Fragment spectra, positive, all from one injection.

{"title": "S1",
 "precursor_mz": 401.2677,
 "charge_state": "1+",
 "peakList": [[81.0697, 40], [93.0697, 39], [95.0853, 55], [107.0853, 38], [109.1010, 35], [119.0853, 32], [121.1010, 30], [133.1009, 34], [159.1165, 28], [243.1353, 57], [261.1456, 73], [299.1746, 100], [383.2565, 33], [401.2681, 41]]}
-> Composition C25H37O4+; not identified further. Confidence 1.00. Retention 4.2 min.
Annotated peaks: 81.0697 C6H9+ | 93.0697 C7H9+ | 95.0853 C7H11+ | 107.0853 C8H11+ | 109.1010 C8H13+ | 119.0853 C9H11+ | 121.1010 C9H13+ | 133.1009 C10H13+ | 159.1165 C12H15+ | 383.2565 C25H35O3+ | 401.2681 precursor

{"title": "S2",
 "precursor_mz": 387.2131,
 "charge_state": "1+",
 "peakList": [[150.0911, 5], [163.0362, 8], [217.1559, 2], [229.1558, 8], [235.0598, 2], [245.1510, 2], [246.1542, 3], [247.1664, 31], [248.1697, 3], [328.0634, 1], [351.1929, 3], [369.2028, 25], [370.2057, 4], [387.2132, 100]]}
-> Ion C21H32NaO5+, likely [M+Na]+ of C21H32O5; structure open. Confidence 0.86. Retention 4.2 min.
Candidates for C21H32O5 [M+Na]+, with the chance of each: BCA 2, CC(=CCCC(C)C1=CCC(C)(O)C1CC1=C(O)C(O)CCC1=O)CO (8%) | Talarolutin B, CC1CC(=O)C2=C(O1)OC1(C)CCC3C(C)(C)C(O)CC(O)C3(C)C1C2 (7%) | Tricycloalternarene 6a, CC(CCC(O)C(C)(C)O)C1=CCC2(C)OC3=C(CC12)C(=O)CCC3O (4%) | none of these (81%)
Annotated peaks: 163.0362 C7H8NaO3+ | 217.1559 C13H22NaO+ | 229.1558 C14H22NaO+ | 245.1510 C14H22NaO2+ | 247.1664 C14H24NaO2+ | 369.2028 C21H30NaO4+ | 387.2132 precursor

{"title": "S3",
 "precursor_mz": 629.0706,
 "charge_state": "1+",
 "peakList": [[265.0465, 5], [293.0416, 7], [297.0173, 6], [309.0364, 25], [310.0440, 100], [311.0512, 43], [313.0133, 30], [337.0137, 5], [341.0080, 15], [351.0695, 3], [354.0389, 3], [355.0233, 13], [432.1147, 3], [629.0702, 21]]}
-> Ion formula probably C30H22NaO12S+. Confidence 0.56. Retention 4.3 min.
Annotated peaks: 265.0465 C14H10NaO4+ | 629.0702 precursor

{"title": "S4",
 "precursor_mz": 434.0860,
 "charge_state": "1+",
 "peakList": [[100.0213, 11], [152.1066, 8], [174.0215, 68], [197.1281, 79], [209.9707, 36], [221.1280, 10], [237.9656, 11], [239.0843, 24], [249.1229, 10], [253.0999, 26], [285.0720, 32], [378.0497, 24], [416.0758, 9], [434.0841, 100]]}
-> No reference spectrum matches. No confident formula. Losses from the precursor: H2O to 416.0758. Low-mass fragments fit 152.1066 C9H14NO+. Retention 4.2 min.

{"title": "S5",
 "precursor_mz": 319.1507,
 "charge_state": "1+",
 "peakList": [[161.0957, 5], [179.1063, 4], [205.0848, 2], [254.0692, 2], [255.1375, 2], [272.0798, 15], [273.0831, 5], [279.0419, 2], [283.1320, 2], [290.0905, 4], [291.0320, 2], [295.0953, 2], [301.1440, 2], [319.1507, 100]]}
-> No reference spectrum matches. No confident formula. Retention 4.3 min.

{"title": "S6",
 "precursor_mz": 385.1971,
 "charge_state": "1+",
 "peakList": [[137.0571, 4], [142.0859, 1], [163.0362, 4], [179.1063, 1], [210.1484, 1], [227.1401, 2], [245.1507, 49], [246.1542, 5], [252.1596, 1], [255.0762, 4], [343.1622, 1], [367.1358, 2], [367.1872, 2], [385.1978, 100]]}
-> Ion C21H30NaO5+, likely [M+Na]+ of C21H30O5; structure open. Confidence 0.79. Retention 4.3 min.
Annotated peaks: 137.0571 C6H10NaO2+ | 163.0362 C7H8NaO3+ | 245.1507 C14H22NaO2+ | 385.1978 precursor

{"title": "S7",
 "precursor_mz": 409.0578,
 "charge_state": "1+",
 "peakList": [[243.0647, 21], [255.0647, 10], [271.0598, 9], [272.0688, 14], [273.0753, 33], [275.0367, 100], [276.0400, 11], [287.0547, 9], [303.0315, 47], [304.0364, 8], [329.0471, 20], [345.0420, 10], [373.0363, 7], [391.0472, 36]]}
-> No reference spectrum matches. No confident formula. Losses from the precursor: H2O to 391.0472, CH2O2 + H2O to 345.0420. Retention 4.2 min.

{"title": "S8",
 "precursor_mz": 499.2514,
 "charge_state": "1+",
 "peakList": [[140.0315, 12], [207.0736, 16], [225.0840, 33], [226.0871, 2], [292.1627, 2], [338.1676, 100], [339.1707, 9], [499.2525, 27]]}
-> Ion formula probably C24H36N4NaO6+. Confidence 0.54. Retention 4.3 min.
Annotated peaks: 140.0315 C4H7NNaO3+ | 207.0736 C8H12N2NaO3+ | 225.0840 C8H14N2NaO4+ | 338.1676 C14H25N3NaO5+ | 499.2525 precursor

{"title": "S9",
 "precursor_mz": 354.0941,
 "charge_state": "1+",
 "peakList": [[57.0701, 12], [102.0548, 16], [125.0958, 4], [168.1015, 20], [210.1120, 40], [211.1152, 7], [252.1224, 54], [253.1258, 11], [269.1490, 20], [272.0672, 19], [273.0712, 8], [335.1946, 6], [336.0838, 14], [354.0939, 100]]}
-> Ion formula probably C17H17NNaO6+. This scan alone may not settle the call. Retention 4.3 min.

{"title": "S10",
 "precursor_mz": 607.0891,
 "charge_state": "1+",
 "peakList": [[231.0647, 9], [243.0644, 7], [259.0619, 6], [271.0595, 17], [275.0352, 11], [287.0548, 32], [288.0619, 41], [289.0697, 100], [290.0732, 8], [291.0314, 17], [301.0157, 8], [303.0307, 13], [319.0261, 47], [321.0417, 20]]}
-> Ion formula probably C30H23O12S+. Confidence 0.81. Retention 4.3 min.
Annotated peaks: 231.0647 C13H11O4+ | 243.0644 C14H11O4+ | 271.0595 C15H11O5+ | 287.0548 C15H11O6+ | 288.0619 C15H12O6+• | 289.0697 C15H13O6+ | 291.0314 C14H11O5S+ | 301.0157 C15H9O5S+ | 303.0307 C15H11O5S+ | 319.0261 C15H11O6S+ | 321.0417 C15H13O6S+

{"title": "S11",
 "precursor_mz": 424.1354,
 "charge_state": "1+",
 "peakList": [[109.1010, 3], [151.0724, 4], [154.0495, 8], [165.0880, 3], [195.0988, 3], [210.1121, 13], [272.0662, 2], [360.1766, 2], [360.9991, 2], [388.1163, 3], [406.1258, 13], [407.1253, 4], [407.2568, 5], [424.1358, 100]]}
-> Ion formula probably C21H23NNaO7+. Confidence 0.63. Retention 4.3 min.
Annotated peaks: 109.1010 C8H13+ | 151.0724 C7H12NaO2+ | 154.0495 C7H8NO3+ | 165.0880 C8H14NaO2+ | 195.0988 C9H16NaO3+ | 210.1121 C11H16NO3+ | 406.1258 C21H21NNaO6+ | 424.1358 precursor

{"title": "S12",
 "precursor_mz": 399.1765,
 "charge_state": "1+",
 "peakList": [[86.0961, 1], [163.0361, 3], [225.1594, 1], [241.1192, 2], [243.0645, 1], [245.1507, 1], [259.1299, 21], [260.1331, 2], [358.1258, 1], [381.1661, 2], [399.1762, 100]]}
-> Ion C21H28NaO6+, likely [M+Na]+ of C21H28O6; structure open. Confidence 0.89. Retention 4.3 min.
Candidates for C21H28O6 [M+Na]+, with the chance of each: Talarolutin C, CC1CC(=O)C2=C(O1)OC1(C)CCC3(O)C(C)(C)C4OC4C(=O)C3(C)C1C2 (13%) | CC1CC2=C(CC3C(C)(CCC4(O)C(C)(C)C5OC5C(=O)C34C)O2)C(=O)O1 (5%) | none of these (82%)
Annotated peaks: 163.0361 C7H8NaO3+ | 241.1192 C14H18NaO2+ | 259.1299 C14H20NaO3+ | 381.1661 C21H26NaO5+ | 399.1762 precursor

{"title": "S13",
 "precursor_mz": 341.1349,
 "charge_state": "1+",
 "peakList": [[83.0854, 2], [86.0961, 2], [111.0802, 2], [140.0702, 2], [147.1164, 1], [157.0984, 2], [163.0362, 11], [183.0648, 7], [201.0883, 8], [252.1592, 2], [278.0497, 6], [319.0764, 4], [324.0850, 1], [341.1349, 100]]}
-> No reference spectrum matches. No confident formula. Low-mass fragments fit 147.1164 C11H15+, 140.0702 C7H10NO2+, 111.0802 C7H11O+, 86.0961 C5H12N+, 83.0854 C6H11+. Retention 4.3 min.

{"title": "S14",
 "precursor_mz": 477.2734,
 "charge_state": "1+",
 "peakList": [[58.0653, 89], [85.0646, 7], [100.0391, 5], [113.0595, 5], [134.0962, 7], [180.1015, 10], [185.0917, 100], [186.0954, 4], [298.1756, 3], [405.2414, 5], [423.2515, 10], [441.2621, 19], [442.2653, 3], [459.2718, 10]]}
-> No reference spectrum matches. Candidate ion formulas, none certain: C29H37N2O4+, score 0.43. Low-mass fragments fit 134.0962 C9H12N+, 85.0646 C5H9O+, 58.0653 C3H8N+. Retention 4.3 min.

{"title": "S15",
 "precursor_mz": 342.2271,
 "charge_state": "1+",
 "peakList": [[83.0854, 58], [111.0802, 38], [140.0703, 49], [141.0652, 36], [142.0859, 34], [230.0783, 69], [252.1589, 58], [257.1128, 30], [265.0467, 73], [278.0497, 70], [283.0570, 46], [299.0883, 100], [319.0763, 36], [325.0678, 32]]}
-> Composition C18H32NO5+; not identified further. This scan alone may not settle the call. Some main peaks are unassigned, so the spectrum may be mixed. Retention 4.3 min.

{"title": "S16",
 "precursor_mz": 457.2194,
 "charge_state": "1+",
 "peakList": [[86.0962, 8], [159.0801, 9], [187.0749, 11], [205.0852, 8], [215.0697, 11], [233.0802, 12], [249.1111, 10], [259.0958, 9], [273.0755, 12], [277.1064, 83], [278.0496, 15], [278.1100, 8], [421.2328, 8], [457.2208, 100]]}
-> Ion formula probably C26H33O7+. This scan alone may not settle the call. Confidence 0.65. Retention 4.2 min.
Annotated peaks: 159.0801 C11H11O+ | 187.0749 C12H11O2+ | 205.0852 C12H13O3+ | 215.0697 C13H11O3+ | 233.0802 C13H13O4+ | 249.1111 C14H17O4+ | 259.0958 C15H15O4+ | 273.0755 C15H13O5+ | 277.1064 C15H17O5+ | 457.2208 precursor

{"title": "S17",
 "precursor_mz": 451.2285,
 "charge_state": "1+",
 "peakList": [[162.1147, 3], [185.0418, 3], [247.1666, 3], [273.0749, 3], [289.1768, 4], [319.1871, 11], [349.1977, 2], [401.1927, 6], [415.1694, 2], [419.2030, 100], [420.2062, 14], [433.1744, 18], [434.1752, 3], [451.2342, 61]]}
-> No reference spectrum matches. No confident formula. Losses from the precursor: CH4O to 419.2030, C5H8O4 to 319.1871. Retention 4.2 min.

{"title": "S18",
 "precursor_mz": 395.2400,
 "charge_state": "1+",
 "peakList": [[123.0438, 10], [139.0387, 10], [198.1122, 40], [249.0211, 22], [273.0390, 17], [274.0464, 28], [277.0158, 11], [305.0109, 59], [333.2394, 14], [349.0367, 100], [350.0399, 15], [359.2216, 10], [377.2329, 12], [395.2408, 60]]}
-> Composition C20H36NaO6+; not identified further. This scan alone may not settle the call. Some main peaks are unassigned, so the spectrum may be mixed. Retention 4.3 min.

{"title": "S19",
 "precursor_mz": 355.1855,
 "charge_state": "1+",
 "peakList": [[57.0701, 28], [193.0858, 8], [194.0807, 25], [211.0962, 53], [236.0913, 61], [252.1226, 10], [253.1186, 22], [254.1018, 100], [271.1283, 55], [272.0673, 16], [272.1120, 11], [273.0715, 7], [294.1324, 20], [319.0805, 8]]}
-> Ion formula probably C17H27N2O6+. Confidence 0.56. Retention 4.2 min.
Annotated peaks: 57.0701 C4H9+ | 193.0858 C11H13O3+ | 194.0807 C10H12NO3+ | 211.0962 C11H15O4+ | 236.0913 C12H14NO4+ | 252.1226 C13H18NO4+ | 253.1186 C12H17N2O4+ | 254.1018 C12H16NO5+ | 271.1283 C12H19N2O5+ | 272.1120 C12H18NO6+ | 294.1324 C15H20NO5+

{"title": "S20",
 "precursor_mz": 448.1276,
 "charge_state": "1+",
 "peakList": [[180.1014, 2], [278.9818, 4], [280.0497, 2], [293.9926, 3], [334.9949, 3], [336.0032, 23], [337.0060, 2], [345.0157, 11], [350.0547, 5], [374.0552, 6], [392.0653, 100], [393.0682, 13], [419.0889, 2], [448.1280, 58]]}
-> Reads as metal adduct ion. Confidence 0.50. Retention 4.3 min.

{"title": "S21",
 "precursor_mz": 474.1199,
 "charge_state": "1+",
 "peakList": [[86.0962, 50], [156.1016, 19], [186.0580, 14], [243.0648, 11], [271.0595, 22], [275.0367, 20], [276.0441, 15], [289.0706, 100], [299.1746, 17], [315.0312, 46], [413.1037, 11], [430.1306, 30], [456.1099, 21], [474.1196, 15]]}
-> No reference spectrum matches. Candidate ion formulas, none certain: C23H24NO8S+, score 0.32. Losses from the precursor: H2O to 456.1099, CO2 to 430.1306. Low-mass fragments fit 156.1016 C8H14NO2+, 86.0962 C5H12N+. Possible markers: 86.0962 (leucine or isoleucine immonium). Retention 4.2 min.

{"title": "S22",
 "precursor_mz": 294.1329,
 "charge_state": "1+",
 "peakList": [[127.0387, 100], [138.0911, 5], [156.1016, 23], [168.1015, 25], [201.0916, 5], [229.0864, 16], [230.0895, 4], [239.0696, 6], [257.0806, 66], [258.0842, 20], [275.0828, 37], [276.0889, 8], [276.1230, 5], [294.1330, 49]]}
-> Ion C15H20NO5+, likely [M+H]+ of C15H19NO5; structure open. Confidence 0.89. Retention 4.2 min.
Annotated peaks: 127.0387 C6H7O3+ | 138.0911 C8H12NO+ | 156.1016 C8H14NO2+ | 168.1015 C9H14NO2+ | 201.0916 C13H13O2+ | 229.0864 C14H13O3+ | 276.1230 C15H18NO4+ | 294.1330 precursor

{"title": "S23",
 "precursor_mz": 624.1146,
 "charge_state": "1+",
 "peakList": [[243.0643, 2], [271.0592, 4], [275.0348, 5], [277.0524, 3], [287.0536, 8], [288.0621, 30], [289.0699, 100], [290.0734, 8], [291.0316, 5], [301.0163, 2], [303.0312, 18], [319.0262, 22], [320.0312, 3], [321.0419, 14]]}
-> Ion C30H26NO12S+, likely [M+NH4]+ of C30H22O12S; structure open. Confidence 0.76. Retention 4.3 min.
Annotated peaks: 287.0536 C15H11O6+ | 288.0621 C15H12O6+• | 289.0699 C15H13O6+ | 291.0316 C14H11O5S+ | 303.0312 C15H11O5S+ | 319.0262 C15H11O6S+ | 321.0419 C15H13O6S+

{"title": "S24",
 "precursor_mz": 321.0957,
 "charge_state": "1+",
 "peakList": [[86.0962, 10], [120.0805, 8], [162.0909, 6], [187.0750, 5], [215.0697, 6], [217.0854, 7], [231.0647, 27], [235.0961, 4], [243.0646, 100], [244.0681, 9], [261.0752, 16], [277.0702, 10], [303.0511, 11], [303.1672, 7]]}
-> Ion C16H17O7+, likely [M+H]+ of C16H16O7; structure open. Confidence 0.80. Retention 4.3 min.
Annotated peaks: 187.0750 C12H11O2+ | 215.0697 C13H11O3+ | 217.0854 C13H13O3+ | 231.0647 C13H11O4+ | 235.0961 C13H15O4+ | 243.0646 C14H11O4+ | 261.0752 C14H13O5+ | 277.0702 C14H13O6+

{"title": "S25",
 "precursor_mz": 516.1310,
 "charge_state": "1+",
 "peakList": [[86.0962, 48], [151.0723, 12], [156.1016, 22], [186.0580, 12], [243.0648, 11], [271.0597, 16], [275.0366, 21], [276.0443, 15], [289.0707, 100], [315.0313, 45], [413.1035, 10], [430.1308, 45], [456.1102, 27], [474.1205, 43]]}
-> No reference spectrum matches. Candidate ion formulas, none certain: C25H26NO9S+, score 0.50. Losses from the precursor: C2H2O to 474.1205, C2H4O2 to 456.1102, C3H2O3 to 430.1308. Low-mass fragments fit 156.1016 C8H14NO2+, 86.0962 C5H12N+. Possible markers: 86.0962 (leucine or isoleucine immonium). Retention 4.2 min.

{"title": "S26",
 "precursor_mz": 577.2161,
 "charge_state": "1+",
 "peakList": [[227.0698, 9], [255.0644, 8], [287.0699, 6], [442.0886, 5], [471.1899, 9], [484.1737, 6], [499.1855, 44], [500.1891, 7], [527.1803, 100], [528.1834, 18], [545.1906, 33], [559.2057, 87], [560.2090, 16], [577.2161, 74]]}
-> Ion C31H33N2O9+, likely [M+H]+ of C31H32N2O9; structure open. Confidence 0.74. Retention 4.3 min.
Annotated peaks: 227.0698 C14H11O3+ | 255.0644 C15H11O4+ | 287.0699 C19H11O3+ | 471.1899 C28H27N2O5+ | 484.1737 C29H26NO6+ | 499.1855 C29H27N2O6+ | 527.1803 C30H27N2O7+ | 545.1906 C30H29N2O8+ | 559.2057 C31H31N2O8+ | 577.2161 precursor

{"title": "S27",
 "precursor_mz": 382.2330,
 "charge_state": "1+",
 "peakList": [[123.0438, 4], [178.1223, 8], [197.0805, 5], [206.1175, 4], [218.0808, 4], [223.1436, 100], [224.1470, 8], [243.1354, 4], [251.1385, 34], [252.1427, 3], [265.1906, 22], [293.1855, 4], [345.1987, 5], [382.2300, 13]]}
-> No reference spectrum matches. Candidate ion formulas, none certain: C19H32N3O5+, score 0.41. Retention 4.3 min.

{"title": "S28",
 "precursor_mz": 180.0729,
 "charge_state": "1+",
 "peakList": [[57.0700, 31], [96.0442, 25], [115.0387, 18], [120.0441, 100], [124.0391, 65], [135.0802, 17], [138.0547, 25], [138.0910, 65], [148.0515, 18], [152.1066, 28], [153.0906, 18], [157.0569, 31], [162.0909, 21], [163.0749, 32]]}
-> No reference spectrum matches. No confident formula. Low-mass fragments fit 96.0442 C5H6NO+, 57.0700 C4H9+. Retention 4.3 min.

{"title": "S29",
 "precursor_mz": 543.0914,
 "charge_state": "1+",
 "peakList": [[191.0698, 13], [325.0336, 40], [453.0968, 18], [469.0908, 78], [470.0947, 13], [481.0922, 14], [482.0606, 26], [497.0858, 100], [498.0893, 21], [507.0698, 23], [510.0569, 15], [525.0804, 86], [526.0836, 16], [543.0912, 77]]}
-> Ion C29H19O11+, likely [M+H]+ of C29H18O11; structure open. Confidence 0.87. Retention 4.3 min.
Annotated peaks: 325.0336 C17H9O7+ | 453.0968 C27H17O7+ | 469.0908 C27H17O8+ | 481.0922 C28H17O8+ | 482.0606 C27H14O9+• | 497.0858 C28H17O9+ | 507.0698 C29H15O9+ | 525.0804 C29H17O10+ | 543.0912 precursor

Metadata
Organism or sample type: Alternaria
MS platform: Q Exactive
Run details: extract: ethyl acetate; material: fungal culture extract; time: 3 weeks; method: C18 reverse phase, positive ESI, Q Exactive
Data set: Chemical and Genetic Fungal Diversity
Tags: LCMS, ALTERNARIA
